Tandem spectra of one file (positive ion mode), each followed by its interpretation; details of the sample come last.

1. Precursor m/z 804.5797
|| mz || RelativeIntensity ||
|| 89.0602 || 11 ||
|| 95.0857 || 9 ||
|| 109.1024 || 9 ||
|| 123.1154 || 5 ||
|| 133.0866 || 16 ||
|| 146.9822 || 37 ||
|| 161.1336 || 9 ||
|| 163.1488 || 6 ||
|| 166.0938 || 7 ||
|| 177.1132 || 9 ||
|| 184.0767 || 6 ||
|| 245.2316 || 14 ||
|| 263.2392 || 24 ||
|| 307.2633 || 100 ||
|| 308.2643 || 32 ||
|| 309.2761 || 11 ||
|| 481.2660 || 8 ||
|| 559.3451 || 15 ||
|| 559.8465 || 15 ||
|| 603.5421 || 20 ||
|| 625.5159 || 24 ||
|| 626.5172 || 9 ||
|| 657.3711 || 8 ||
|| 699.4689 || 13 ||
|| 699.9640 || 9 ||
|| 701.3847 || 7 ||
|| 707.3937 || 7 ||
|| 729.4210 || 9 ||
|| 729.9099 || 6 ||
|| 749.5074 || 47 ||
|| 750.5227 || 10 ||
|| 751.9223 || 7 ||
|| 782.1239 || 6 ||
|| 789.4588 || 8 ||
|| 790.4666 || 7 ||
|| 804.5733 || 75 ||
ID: Small ions: 163.1488 C12H19+, 95.0857 C7H11+, 89.0602 C4H9O2+. Retention 13.1 min.

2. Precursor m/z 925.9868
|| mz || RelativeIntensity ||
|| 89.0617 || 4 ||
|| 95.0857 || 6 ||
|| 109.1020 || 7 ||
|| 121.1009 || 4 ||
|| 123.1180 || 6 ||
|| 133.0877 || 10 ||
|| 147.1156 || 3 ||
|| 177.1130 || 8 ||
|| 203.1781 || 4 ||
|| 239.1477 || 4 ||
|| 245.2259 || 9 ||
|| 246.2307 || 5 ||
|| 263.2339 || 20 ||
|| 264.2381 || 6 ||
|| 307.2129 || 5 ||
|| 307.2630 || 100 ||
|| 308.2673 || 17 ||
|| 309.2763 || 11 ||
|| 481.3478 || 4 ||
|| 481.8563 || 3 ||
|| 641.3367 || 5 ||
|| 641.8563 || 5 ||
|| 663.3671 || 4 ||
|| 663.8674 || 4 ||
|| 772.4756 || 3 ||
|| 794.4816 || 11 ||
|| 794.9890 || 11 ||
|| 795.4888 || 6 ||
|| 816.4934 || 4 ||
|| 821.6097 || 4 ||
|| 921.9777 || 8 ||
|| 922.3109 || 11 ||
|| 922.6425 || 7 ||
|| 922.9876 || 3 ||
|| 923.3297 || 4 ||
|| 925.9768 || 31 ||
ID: Small ions: 109.1020 C8H13+, 95.0857 C7H11+. Retention 12.1 min.

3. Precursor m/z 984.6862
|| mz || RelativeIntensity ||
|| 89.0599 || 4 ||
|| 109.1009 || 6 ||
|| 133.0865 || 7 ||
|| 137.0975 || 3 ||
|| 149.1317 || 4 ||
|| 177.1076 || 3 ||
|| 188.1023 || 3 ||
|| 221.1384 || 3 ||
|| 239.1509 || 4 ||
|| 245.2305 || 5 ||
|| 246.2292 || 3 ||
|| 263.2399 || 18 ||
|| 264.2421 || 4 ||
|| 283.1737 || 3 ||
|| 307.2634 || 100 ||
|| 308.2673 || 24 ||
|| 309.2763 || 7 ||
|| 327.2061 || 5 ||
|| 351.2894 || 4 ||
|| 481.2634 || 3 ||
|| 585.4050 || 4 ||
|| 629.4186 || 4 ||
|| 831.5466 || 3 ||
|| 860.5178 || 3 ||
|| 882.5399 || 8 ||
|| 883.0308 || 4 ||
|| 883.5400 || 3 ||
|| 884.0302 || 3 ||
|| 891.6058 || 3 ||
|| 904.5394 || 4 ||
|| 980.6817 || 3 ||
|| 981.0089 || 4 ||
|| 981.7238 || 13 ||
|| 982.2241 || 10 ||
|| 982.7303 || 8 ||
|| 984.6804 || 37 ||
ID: Small ions: 109.1009 C8H13+. Retention 11.8 min.

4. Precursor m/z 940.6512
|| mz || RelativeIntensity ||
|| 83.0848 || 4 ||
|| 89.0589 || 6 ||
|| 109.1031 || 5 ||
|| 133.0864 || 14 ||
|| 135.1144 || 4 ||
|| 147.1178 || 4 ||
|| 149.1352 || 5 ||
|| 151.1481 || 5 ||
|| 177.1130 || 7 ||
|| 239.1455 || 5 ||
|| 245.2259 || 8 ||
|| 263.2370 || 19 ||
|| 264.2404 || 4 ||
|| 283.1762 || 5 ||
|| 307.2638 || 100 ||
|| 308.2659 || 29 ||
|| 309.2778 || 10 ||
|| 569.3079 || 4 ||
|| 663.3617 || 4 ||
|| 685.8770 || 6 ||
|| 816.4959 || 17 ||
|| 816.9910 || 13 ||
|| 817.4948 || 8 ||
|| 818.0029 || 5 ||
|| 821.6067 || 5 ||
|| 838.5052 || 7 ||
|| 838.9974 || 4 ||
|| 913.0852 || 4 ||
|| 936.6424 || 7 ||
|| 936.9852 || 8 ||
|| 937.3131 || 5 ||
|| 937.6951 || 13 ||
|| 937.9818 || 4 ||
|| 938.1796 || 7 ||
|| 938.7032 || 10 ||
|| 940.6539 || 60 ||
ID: Small ions: 89.0589 C4H9O2+. Retention 12.3 min.

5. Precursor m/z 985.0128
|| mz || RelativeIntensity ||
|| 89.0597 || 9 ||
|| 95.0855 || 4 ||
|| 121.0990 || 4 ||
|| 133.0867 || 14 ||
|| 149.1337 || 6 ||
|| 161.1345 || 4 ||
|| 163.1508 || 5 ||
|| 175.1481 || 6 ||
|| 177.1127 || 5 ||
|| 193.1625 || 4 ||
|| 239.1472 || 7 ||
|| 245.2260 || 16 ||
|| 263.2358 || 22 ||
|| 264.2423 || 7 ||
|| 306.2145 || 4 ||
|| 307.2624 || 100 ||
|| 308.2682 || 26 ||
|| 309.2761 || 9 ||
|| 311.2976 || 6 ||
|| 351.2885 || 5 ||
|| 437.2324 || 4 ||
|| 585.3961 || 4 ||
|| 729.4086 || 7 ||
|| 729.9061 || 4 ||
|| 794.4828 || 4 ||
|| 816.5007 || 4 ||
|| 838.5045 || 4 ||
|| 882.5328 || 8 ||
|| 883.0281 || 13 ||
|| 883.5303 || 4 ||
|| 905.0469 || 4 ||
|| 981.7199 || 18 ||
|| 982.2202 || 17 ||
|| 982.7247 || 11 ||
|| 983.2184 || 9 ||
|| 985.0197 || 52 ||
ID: Small ions: 89.0597 C4H9O2+. Retention 11.8 min.

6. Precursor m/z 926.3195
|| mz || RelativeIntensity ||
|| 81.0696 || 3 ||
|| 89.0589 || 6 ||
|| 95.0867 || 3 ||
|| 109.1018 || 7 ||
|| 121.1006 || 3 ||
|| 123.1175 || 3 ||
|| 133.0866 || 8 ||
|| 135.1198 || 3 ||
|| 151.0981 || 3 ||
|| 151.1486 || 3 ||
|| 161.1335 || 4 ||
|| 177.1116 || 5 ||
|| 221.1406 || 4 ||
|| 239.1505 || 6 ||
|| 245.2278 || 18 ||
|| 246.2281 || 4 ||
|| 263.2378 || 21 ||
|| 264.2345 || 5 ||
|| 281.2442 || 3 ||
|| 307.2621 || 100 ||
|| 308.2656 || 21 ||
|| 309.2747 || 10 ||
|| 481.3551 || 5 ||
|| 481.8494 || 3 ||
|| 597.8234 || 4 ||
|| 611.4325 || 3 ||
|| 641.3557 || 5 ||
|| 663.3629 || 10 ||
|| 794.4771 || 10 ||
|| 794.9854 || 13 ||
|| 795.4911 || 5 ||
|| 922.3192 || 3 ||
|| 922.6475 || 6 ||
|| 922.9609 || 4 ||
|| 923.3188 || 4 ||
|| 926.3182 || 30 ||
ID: Small ions: 109.1018 C8H13+, 89.0589 C4H9O2+. Retention 11.9 min.

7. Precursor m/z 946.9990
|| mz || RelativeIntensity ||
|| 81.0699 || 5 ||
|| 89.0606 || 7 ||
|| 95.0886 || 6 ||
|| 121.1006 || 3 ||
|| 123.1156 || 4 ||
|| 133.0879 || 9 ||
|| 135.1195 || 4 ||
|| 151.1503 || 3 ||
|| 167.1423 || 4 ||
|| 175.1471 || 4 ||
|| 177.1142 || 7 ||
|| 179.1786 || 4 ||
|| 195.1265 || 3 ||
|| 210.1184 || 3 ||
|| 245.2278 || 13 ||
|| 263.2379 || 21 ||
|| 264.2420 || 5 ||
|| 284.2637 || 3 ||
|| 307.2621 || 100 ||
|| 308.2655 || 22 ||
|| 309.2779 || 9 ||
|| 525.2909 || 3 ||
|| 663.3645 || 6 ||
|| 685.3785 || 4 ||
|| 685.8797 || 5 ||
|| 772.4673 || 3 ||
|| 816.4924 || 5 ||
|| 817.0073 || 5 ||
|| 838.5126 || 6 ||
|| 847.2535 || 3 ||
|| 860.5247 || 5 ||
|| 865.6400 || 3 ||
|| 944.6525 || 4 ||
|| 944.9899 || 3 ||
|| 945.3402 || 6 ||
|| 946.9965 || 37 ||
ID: Small ions: 89.0606 C4H9O2+, 81.0699 C6H9+. Retention 11.7 min.

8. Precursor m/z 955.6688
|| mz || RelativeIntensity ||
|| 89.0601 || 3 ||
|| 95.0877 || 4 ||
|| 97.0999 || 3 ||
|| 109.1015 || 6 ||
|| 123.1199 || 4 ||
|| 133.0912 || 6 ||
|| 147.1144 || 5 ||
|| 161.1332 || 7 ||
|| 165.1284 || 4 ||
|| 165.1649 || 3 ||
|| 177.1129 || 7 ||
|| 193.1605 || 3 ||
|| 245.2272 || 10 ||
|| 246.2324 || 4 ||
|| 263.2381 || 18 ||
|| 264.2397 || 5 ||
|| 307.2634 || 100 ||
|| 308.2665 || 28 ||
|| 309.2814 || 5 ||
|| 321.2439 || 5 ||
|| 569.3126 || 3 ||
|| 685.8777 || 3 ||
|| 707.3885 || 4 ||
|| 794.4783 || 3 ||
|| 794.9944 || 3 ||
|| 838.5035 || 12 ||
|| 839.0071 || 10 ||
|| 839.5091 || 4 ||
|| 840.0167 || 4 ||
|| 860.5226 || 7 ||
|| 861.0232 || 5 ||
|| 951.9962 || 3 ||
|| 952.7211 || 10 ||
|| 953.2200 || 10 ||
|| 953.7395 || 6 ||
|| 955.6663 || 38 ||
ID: Small ions: 161.1332 C12H17+, 109.1015 C8H13+. Retention 12.0 min.

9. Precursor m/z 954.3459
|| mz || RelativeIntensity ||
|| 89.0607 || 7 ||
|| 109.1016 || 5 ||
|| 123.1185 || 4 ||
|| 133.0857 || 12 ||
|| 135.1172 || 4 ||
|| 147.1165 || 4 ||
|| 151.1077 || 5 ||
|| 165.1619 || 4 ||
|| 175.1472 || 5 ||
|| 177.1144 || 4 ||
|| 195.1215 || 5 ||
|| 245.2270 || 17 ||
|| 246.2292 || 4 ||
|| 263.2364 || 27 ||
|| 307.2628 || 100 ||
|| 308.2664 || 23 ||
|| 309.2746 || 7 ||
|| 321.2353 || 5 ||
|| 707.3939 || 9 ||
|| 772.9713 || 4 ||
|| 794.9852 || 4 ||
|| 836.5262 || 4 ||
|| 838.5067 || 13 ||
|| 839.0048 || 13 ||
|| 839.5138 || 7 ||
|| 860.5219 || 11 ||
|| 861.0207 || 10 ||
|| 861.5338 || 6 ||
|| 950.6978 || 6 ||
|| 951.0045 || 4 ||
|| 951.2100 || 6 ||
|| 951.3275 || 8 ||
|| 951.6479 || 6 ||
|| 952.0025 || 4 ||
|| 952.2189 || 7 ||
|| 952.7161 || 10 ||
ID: Small ions: 151.1077 C5H15N2O3+, 109.1016 C8H13+. Retention 12.0 min.

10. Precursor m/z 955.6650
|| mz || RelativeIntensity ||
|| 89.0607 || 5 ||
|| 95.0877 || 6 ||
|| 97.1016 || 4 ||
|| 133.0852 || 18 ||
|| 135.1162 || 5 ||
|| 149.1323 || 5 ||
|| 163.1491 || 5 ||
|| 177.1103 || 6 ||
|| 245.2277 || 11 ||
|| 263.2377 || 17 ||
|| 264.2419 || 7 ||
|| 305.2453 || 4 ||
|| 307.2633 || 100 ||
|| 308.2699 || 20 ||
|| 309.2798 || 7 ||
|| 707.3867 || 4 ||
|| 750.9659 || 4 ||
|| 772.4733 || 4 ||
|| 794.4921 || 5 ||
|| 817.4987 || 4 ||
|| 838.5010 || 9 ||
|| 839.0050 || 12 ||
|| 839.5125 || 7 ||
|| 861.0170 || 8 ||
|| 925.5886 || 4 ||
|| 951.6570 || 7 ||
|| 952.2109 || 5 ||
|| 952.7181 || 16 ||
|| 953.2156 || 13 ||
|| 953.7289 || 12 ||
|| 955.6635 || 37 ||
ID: Small ions: 163.1491 C12H19+, 149.1323 C11H17+. Retention 12.6 min.

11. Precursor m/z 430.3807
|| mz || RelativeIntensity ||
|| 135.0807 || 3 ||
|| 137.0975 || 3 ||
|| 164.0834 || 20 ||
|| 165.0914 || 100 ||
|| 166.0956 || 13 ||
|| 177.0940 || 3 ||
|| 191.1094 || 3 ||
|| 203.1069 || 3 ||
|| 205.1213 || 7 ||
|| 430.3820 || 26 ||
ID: Tentative formulas, best first: C25H53NO2P+ (66% of fragment height). Retention 13.4 min.

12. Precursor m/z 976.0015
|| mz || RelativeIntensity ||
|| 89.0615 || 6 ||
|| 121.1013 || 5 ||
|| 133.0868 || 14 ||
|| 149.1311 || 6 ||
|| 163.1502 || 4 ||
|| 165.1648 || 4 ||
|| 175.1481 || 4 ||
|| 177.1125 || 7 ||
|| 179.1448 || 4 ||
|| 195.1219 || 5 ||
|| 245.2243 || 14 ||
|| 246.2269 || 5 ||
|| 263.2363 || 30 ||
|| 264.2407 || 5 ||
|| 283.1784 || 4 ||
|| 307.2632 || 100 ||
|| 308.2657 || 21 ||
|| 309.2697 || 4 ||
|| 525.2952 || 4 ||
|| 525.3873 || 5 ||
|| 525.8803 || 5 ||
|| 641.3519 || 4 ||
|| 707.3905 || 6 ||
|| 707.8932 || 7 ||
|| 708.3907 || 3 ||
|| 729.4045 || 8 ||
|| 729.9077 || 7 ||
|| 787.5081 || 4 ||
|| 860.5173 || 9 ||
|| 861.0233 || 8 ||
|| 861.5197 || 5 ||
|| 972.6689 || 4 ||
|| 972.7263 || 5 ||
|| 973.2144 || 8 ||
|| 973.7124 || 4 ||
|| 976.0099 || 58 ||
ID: Small ions: 121.1013 C9H13+. Retention 13.1 min.

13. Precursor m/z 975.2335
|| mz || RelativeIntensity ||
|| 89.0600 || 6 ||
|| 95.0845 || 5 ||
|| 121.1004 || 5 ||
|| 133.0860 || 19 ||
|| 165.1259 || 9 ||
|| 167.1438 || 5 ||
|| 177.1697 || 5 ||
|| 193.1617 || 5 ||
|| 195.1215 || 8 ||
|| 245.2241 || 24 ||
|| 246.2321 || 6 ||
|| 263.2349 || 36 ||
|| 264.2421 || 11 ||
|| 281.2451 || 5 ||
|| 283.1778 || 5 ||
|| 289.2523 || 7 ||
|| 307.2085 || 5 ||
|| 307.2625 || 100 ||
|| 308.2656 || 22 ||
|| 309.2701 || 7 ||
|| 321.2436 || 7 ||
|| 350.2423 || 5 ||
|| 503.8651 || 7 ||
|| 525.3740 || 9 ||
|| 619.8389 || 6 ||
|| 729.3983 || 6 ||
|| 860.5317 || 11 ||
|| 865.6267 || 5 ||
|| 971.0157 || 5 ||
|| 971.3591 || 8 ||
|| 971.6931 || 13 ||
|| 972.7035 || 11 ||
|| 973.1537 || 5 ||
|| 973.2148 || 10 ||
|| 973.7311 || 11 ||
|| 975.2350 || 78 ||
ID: Small ions: 167.1438 C11H19O+, 121.1004 C9H13+, 89.0600 C4H9O2+. Retention 12.5 min.

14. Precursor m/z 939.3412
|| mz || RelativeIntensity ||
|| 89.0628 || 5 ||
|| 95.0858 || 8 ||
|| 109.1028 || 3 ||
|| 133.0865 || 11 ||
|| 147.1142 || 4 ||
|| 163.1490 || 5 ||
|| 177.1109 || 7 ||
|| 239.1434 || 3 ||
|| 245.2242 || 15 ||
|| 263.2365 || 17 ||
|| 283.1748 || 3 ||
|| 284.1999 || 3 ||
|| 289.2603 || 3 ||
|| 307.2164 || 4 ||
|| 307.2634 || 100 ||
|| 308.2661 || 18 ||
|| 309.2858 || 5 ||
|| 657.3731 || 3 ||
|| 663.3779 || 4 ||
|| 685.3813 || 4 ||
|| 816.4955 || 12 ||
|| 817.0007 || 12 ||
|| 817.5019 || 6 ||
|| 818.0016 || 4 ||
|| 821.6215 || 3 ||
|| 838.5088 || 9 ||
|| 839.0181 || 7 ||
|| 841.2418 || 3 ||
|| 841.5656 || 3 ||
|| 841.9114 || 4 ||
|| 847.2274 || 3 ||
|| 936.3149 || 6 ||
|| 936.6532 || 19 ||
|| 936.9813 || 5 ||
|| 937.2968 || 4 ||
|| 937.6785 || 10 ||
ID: Small ions: 95.0858 C7H11+. Retention 11.8 min.

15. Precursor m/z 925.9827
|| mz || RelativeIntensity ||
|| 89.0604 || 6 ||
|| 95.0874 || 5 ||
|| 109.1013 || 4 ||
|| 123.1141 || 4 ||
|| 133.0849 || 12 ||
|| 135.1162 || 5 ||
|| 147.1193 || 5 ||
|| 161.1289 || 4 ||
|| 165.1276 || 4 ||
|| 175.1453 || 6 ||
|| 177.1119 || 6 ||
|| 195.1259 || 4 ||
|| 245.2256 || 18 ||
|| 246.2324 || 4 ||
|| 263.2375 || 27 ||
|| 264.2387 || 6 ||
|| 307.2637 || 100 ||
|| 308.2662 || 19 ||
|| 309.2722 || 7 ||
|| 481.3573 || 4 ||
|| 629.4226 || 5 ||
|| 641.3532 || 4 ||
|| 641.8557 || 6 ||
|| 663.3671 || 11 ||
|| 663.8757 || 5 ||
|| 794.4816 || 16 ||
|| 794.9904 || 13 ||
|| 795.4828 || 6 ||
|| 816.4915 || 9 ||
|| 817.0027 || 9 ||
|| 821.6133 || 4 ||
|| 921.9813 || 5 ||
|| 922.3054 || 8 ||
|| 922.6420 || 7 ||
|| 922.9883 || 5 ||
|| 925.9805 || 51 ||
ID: Small ions: 135.1162 C10H15+, 89.0604 C4H9O2+. Retention 13.1 min.

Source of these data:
MS platform: maXis
Method: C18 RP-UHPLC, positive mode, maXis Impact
Run type: blank
Title: GFOP - Food - Plate8 normalLQ
